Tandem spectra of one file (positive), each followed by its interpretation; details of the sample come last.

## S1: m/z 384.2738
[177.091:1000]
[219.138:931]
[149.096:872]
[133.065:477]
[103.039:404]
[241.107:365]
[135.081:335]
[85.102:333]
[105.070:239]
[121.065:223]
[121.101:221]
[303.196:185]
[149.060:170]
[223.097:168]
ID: Likely formula C21H34O5 ([M+NH4]+, ion C21H38NO5+). Observed at 10.6 min.
Peaks:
- 303.196: C19H27O3+ (loss of C2H11NO2)
- 241.107: C12H17O5+
- 177.091: C11H13O2+
- 149.096: C10H13O+
- 149.060: C9H9O2+
- 133.065: C9H9O+
- 121.065: C8H9O+
- 105.070: C8H9+
- 103.039: C4H7O3+
- 85.102: C6H13+

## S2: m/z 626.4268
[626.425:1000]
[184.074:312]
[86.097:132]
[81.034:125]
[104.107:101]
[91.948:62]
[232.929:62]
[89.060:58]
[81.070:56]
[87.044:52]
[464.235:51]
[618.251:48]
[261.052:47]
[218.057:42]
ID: By mass alone: 104.107 C5H14NO+, 89.060 C4H9O2+, 87.044 C4H7O2+, 86.097 C5H12N+, 81.070 C6H9+, 81.034 C5H5O+. Commonly read as 104.107 (choline), 89.060 (polyethylene glycol unit), though other structures fit. Observed at 13.1 min.

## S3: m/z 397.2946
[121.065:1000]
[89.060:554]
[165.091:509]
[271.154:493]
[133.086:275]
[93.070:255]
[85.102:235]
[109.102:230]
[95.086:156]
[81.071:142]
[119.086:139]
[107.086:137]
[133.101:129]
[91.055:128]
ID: Tentatively nonoxynol 4, CCCCCCCCCc1ccc(OCCOCCOCCOCCO)cc1 or a related isomer (C23H40O5, [M+H]+). Observed at 10.7 min.
Peaks:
- 271.154: C14H23O5+
- 165.091: C10H13O2+
- 121.065: C8H9O+
- 119.086: C9H11+
- 109.102: C8H13+
- 107.086: C8H11+
- 95.086: C7H11+
- 93.070: C7H9+
- 91.055: C7H7+
- 85.102: C6H13+
- 81.071: C6H9+
Candidates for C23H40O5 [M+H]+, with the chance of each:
- 0.25 CCCCCCC(C)(C)c1ccc(OCCOCCOCCOCCO)cc1
- 0.19 nonoxynol 4, CCCCCCCCCc1ccc(OCCOCCOCCOCCO)cc1
- 0.56 none of these

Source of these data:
Source given for the study: environmental samples
MS platform: Q Exactive
Extract: PPL solid-phase extraction
Material: seawater dissolved organic matter
Method: positive mode
Dataset: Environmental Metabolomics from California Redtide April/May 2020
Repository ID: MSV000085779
